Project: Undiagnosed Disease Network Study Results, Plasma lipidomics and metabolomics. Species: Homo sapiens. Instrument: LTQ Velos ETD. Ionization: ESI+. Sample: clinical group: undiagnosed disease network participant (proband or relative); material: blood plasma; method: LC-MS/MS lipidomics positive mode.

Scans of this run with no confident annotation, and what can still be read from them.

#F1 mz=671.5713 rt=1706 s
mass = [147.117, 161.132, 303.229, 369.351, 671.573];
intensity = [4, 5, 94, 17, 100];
annotation = ["C11H15+", "C12H17+", "C18H32NaO2+", "C27H45+", "precursor"]
Annotation: Tentatively the lipid CE 18:2 (C45H76O2, [M+Na]+). (p = 0.58)

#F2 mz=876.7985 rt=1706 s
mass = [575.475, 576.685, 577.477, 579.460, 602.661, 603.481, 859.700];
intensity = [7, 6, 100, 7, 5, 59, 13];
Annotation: Ion formula C55H106NO6+; adduct and structure open. A better scan would help confirm this. Some main peaks are unassigned, so the spectrum may be mixed.

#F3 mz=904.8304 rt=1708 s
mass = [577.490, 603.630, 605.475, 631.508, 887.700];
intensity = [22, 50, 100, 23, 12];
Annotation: Best ion formula, uncertain: C57H110NO6+. Some main peaks are unassigned, so the spectrum may be mixed.

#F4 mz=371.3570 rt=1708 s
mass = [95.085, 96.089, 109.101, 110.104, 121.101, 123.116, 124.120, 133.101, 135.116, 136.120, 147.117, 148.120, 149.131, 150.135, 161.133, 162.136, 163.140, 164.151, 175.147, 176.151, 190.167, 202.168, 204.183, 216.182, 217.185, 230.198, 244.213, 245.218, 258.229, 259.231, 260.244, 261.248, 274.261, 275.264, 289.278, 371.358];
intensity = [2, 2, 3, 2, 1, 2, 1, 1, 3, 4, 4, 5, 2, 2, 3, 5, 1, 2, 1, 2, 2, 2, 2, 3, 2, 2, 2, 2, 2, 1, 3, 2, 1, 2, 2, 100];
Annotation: Fragments with one fitting formula: 161.133 C12H17+, 147.117 C11H15+, 135.116 C10H15+, 133.101 C10H13+, 123.116 C9H15+, 121.101 C9H13+, 109.101 C8H13+, 95.085 C7H11+.

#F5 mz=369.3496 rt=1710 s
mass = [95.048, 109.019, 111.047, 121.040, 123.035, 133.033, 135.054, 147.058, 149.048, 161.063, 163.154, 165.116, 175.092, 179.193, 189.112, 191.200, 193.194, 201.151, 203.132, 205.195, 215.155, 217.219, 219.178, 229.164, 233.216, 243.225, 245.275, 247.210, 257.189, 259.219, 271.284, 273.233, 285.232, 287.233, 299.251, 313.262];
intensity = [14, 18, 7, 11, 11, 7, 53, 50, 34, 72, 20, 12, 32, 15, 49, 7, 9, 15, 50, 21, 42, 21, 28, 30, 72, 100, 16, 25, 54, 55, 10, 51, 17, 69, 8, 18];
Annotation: Best ion formula, uncertain: C27H45+. A better scan would help confirm this. Some main peaks are unassigned, so the spectrum may be mixed.

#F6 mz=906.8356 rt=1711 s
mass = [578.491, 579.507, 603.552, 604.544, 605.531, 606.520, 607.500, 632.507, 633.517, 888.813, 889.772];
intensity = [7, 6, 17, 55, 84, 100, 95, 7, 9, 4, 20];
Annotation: Best ion formula, uncertain: C57H110NO6+. The selected precursor is its M+2 isotope peak.

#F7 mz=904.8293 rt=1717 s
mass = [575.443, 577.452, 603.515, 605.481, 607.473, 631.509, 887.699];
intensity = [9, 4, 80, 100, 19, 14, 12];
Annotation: Best ion formula, uncertain: C57H110NO6+. A better scan would help confirm this. Some main peaks are unassigned, so the spectrum may be mixed.

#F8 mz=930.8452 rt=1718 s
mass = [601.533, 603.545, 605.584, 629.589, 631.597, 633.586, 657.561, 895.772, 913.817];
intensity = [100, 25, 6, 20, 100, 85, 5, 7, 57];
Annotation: Ion formula C59H112NO6+; adduct and structure open.

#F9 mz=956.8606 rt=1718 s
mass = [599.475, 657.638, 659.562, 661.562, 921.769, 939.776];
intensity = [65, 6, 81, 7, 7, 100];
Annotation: Best ion formula, uncertain: C61H114NO6+. Some main peaks are unassigned, so the spectrum may be mixed.

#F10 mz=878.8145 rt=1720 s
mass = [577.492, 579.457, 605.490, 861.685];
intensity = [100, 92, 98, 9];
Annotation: Best ion formula, uncertain: C55H108NO6+. Some main peaks are unassigned, so the spectrum may be mixed.

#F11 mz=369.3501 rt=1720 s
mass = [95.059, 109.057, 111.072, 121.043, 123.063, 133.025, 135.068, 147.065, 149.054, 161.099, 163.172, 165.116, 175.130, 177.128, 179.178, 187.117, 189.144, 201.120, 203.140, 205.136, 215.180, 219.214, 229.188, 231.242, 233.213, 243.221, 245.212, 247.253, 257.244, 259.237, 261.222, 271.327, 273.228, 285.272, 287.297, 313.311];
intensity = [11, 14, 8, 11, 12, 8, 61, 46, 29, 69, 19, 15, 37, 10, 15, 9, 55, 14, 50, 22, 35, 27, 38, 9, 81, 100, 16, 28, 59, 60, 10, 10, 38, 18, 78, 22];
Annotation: Ion formula C27H45+; adduct and structure open. A better scan would help confirm this. Some main peaks are unassigned, so the spectrum may be mixed.

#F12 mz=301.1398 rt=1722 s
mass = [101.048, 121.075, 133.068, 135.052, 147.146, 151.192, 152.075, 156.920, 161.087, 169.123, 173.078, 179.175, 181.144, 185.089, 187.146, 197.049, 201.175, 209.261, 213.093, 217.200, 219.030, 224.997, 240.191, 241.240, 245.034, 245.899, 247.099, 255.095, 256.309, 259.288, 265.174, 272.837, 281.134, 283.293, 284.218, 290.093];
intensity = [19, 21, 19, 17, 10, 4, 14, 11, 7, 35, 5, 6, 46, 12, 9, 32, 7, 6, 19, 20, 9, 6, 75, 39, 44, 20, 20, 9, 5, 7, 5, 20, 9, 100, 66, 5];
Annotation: Best ion formula, uncertain: C16H22NaO4+. A better scan would help confirm this.

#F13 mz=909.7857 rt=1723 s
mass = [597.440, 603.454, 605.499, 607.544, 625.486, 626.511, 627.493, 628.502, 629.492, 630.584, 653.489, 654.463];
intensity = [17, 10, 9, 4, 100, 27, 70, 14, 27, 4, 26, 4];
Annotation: Ion formula C57H106NaO6+; adduct and structure open. A better scan would help confirm this.

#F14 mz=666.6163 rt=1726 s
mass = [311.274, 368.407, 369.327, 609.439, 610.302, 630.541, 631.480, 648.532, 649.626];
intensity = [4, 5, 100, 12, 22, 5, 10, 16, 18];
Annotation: Best ion formula, uncertain: C45H80NO2+. A better scan would help confirm this. Some main peaks are unassigned, so the spectrum may be mixed.

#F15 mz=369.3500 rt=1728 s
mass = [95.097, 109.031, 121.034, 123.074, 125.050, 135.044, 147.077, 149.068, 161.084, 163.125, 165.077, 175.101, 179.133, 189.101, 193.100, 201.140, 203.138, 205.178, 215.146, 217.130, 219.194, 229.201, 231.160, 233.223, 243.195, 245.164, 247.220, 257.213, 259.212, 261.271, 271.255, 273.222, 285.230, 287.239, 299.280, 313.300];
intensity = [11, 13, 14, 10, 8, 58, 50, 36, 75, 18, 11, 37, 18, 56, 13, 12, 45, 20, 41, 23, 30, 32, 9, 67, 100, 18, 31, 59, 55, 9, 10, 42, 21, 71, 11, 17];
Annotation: Ion formula C27H45+; adduct and structure open. A better scan would help confirm this. Some main peaks are unassigned, so the spectrum may be mixed.

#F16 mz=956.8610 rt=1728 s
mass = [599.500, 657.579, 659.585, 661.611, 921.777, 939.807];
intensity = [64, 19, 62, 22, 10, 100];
annotation = ["C39H67O4+", "C43H77O4+", "C42H77NO4+•", "C43H81O4+", "", ""]
Annotation: Best ion formula, uncertain: C61H114NO6+. A better scan would help confirm this. (p = 0.78)
